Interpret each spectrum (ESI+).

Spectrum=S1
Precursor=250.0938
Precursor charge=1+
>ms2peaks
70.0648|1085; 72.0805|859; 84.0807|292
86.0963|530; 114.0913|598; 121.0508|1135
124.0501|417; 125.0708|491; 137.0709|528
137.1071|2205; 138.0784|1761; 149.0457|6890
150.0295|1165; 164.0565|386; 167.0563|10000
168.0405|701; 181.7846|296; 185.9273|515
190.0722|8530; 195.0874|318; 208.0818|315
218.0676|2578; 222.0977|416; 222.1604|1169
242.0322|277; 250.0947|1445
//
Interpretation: Ion C10H12N5O3+, likely [M+H]+ of C10H11N5O3; structure open. Eluted at 2.0 min.
Peaks: 70.0648: C4H8N+; 121.0508: C5H5N4+; 124.0501: C5H6N3O+; 125.0708: C6H9N2O+; 137.0709: C7H9N2O+; 138.0784: C7H10N2O+•; 149.0457: C6H5N4O+; 150.0295: C6H4N3O2+; 167.0563: C6H7N4O2+ (loss of C4H5NO); 168.0405: C6H6N3O3+ (loss of C4H6N2); 190.0722: C8H8N5O+ (loss of C2H4O2); 218.0676: C9H8N5O2+ (loss of CH4O); 222.0977: C9H12N5O2+ (loss of CO); 250.0947: C10H12N5O3+ (precursor)

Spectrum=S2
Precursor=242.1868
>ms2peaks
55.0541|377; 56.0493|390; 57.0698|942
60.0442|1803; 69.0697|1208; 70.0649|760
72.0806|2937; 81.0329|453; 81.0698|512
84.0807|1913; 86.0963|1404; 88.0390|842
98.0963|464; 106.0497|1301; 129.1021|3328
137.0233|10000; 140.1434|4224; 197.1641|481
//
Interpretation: Composition C12H24N3O2+; not identified further. Class: Carboxylic acids and derivatives. Eluted at 2.4 min.
Peaks: 57.0698: C4H9+; 60.0442: C2H6NO+; 69.0697: C5H9+; 70.0649: C4H8N+; 72.0806: C4H10N+; 81.0329: C5H5O+; 81.0698: C6H9+; 84.0807: C5H10N+; 86.0963: C5H12N+; 88.0390: C3H6NO2+; 98.0963: C6H12N+; 129.1021: C6H13N2O+; 140.1434: C9H18N+; 197.1641: C11H21N2O+ (loss of CH3NO)

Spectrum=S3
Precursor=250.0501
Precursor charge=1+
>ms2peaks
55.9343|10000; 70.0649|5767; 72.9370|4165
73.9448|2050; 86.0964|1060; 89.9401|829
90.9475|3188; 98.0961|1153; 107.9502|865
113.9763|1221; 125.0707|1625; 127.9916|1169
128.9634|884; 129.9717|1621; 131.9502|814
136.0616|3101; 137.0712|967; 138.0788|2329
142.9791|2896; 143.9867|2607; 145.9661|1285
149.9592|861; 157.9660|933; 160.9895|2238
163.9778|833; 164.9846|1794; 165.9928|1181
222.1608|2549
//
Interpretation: Likely inorganic or metal-containing ion. Eluted at 1.6 min.

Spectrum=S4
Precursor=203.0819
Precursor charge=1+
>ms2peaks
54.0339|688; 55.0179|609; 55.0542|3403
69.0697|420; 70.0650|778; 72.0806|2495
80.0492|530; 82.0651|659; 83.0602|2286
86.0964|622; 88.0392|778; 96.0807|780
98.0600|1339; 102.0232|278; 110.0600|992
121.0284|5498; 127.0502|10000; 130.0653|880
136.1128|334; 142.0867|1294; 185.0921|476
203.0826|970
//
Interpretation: [M+H]+ of C11H10N2O2; best candidate, uncertain: (4-hydroxyphenyl)-(1-methylimidazol-2-yl)methanone, Cn1ccnc1C(=O)c1ccc(O)cc1. Class: Organooxygen compounds. Eluted at 2.6 min.
Peaks: 54.0339: C3H4N+; 55.0179: C3H3O+; 55.0542: C4H7+; 80.0492: C5H6N+; 82.0651: C5H8N+; 83.0602: C4H7N2+; 88.0392: C3H6NO2+; 98.0600: C5H8NO+; 110.0600: C6H8NO+ (loss of C5H3NO); 121.0284: C7H5O2+ (loss of C4H6N2); 127.0502: C5H7N2O2+ (loss of C6H4); 130.0653: C9H8N+ (loss of C2H3NO2); 203.0826: C11H11N2O2+ (precursor)
Structure candidates for C11H10N2O2 [M+H]+, most likely first: (4-hydroxyphenyl)-(1-methylimidazol-2-yl)methanone, Cn1ccnc1C(=O)c1ccc(O)cc1, p=0.64; none of these, p=0.36

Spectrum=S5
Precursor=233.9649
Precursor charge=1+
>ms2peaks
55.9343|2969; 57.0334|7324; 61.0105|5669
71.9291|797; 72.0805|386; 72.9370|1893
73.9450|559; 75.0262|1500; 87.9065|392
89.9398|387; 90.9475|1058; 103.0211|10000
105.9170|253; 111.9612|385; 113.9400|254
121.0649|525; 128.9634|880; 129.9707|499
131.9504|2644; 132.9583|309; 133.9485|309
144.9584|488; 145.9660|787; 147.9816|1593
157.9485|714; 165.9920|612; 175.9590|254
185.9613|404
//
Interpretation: No confident formula. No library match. Eluted at 1.4 min.

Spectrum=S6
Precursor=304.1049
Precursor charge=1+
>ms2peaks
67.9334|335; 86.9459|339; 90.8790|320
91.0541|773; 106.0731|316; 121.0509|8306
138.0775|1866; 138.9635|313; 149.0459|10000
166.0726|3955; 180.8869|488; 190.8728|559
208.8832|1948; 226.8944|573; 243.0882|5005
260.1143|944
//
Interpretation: Candidate ion formulas, none certain: C13H14N5O4+ (70% of fragment height). If right, neutral C13H13N5O4, [M+H]+. If C13H14N5O4+: main product ions: 260.1143 C12H14N5O2+, 243.0882 C12H11N4O2+, 166.0726 C6H8N5O+, 149.0459 C6H5N4O+, 138.0775 C5H8N5+, 121.0509 C5H5N4+, 91.0541 C7H7+. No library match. Eluted at 2.8 min.

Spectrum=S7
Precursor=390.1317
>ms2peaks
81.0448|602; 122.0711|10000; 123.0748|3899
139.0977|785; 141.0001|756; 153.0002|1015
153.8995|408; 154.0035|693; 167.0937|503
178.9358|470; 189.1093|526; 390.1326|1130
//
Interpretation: Small ions: 139.0977 C6H11N4+, 122.0711 C6H8N3+, 81.0448 C4H5N2+. Candidate ion formulas, none certain: C19H16N7O3+ (67% of fragment height). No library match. Eluted at 1.8 min.

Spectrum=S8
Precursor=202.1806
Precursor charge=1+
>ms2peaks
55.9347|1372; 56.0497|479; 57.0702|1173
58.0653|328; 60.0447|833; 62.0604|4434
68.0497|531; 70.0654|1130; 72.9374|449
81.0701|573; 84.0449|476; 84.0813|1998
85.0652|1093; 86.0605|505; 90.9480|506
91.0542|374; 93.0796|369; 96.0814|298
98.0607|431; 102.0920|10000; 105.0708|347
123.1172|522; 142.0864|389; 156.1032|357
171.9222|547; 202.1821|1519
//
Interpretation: [M+H]+ of C11H23NO2; best candidate, uncertain: 4-Hydroxy-1-(2-hydroxyethyl)-2,2,6,6-tetramethylpiperidine, CC1(C)CC(O)CC(C)(C)N1CCO. Class: Piperidines. Eluted at 0.9 min.
Peaks: 56.0497: C3H6N+; 57.0702: C4H9+; 60.0447: C2H6NO+; 62.0604: C2H8NO+; 68.0497: C4H6N+; 70.0654: C4H8N+; 81.0701: C6H9+; 84.0449: C4H6NO+; 84.0813: C5H10N+; 85.0652: C5H9O+; 86.0605: C4H8NO+; 98.0607: C5H8NO+; 102.0920: C5H12NO+; 123.1172: C9H15+ (loss of C2H9NO2); 202.1821: C11H24NO2+ (precursor)
Structure candidates for C11H23NO2 [M+H]+, most likely first: 4-Hydroxy-1-(2-hydroxyethyl)-2,2,6,6-tetramethylpiperidine, CC1(C)CC(O)CC(C)(C)N1CCO, p=0.68; 1-(2-hydroxyethyl)-2,2,5,5-tetramethylpiperidin-4-ol, CC1(C)CN(CCO)C(C)(C)CC1O, p=0.06; 1-(2-hydroxyethyl)-2,2,5,6-tetramethylpiperidin-4-ol, CC1C(O)CC(C)(C)N(CCO)C1C, p=0.05; none of these, p=0.21

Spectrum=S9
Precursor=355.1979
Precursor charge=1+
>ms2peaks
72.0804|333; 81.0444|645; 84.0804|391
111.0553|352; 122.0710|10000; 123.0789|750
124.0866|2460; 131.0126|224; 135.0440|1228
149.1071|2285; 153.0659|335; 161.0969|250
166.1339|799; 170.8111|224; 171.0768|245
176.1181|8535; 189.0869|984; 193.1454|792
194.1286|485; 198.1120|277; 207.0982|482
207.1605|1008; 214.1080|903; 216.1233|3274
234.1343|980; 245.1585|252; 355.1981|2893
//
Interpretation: Best ion formula, uncertain: C16H27N4O5+. Another ion of the same compound would help confirm this. Eluted at 2.3 min.
Peaks: 81.0444: C4H5N2+; 122.0710: C6H8N3+; 124.0866: C6H10N3+; 135.0440: C8H7O2+; 149.1071: C9H13N2+; 166.1339: C9H16N3+; 176.1181: C10H14N3+; 189.0869: C7H13N2O4+; 193.1454: C10H17N4+; 194.1286: C10H16N3O+; 207.0982: C7H15N2O5+; 207.1605: C11H19N4+; 214.1080: C10H16NO4+; 216.1233: C10H18NO4+; 355.1981: C16H27N4O5+ (precursor)

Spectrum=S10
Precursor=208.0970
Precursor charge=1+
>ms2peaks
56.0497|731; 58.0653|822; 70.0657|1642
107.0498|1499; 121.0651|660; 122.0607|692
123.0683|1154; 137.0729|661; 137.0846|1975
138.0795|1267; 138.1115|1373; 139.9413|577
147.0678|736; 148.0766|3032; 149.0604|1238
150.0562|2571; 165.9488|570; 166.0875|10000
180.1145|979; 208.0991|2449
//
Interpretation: Composition C11H14NO3+; not identified further. Another ion of the same compound would help confirm this. Eluted at 1.9 min.

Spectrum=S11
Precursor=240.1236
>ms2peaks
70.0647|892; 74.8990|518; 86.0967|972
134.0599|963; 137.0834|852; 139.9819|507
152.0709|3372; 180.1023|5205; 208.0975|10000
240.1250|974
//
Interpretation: [M+H]+ of C12H17NO4; best candidate, uncertain: Phlebopine C, CCOC(=O)C(C)n1c(C=O)ccc1COC. Eluted at 2.5 min.
Peaks: 70.0647: C4H8N+; 86.0967: C5H12N+; 134.0599: C8H8NO+; 152.0709: C8H10NO2+ (loss of C4H8O2); 180.1023: C10H14NO2+ (loss of C2H4O2); 208.0975: C11H14NO3+ (loss of CH4O); 240.1250: C12H18NO4+ (precursor)
Structure candidates for C12H17NO4 [M+H]+, most likely first: Phlebopine C, CCOC(=O)C(C)n1c(C=O)ccc1COC, p=0.61; none of these, p=0.39

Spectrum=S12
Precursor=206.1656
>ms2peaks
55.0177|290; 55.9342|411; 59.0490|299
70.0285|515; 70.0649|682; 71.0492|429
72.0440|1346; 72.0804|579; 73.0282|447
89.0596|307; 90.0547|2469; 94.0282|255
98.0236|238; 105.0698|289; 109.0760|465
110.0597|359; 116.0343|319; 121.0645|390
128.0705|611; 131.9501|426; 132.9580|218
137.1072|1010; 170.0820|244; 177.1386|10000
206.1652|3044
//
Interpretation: Ion C12H20N3+, likely [M+H]+ of C12H19N3; structure open. A better scan would help confirm this. Eluted at 1.2 min.
Peaks: 70.0649: C4H8N+; 72.0804: C4H10N+; 109.0760: C6H9N2+ (loss of C6H11N); 137.1072: C8H13N2+ (loss of C4H7N); 177.1386: C11H17N2+ (loss of CH3N); 206.1652: C12H20N3+ (precursor)

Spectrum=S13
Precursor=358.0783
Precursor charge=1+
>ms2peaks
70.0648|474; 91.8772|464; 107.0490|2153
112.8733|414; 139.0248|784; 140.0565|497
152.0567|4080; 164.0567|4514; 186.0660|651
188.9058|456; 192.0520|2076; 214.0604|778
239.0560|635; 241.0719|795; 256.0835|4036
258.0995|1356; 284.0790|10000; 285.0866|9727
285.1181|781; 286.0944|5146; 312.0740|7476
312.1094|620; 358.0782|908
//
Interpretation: Small ions: 164.0567 C6H6N5O+, 107.0490 C7H7O+. No confident formula. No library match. Eluted at 1.1 min.

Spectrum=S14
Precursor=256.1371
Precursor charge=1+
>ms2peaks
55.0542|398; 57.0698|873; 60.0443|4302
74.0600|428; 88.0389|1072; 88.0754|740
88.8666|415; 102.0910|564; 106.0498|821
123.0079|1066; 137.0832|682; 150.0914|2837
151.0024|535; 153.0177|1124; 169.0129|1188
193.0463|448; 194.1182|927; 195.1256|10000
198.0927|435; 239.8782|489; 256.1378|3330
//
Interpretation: Candidate ion formulas, none certain: C13H22NO2S+ (60% of fragment height). If right, neutral C13H21NO2S, [M+H]+. If C13H22NO2S+: main product ions: 194.1182 C11H16NO2+, 150.0914 C9H12NO+, 102.0910 C5H12NO+, 88.0754 C4H10NO+, 88.0389 C3H6NO2+, 74.0600 C3H8NO+, 60.0443 C2H6NO+, 57.0698 C4H9+. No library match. Eluted at 2.4 min.

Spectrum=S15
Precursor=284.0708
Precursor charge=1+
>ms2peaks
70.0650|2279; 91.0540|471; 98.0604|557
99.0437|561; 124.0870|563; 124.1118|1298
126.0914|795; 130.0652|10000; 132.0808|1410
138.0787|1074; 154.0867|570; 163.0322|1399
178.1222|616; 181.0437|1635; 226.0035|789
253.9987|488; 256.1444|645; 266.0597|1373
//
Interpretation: Precursor loses H2O to 266.0597. Candidate ion formulas, none certain: C11H14N3O4S+ (78% of fragment height). If right, neutral C11H13N3O4S, [M+H]+. If C11H14N3O4S+: fragment formulas: 266.0597 C11H12N3O3S+, 181.0437 C8H9N2OS+, 163.0322 C8H7N2S+, 154.0867 C8H12NO2+, 132.0808 C9H10N+, 130.0652 C9H8N+, 126.0914 C7H12NO+, 124.1118 C8H14N+, 124.0870 C6H10N3+, 99.0437 C5H7O2+, 98.0604 C5H8NO+, 91.0540 C7H7+, 70.0650 C4H8N+. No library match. Eluted at 1.2 min.

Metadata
Source: Escherichia coli
MS platform: Orbitrap ID-X
Sample: method: Orbitrap ID-X LC-MS/MS; extract: butanol
Data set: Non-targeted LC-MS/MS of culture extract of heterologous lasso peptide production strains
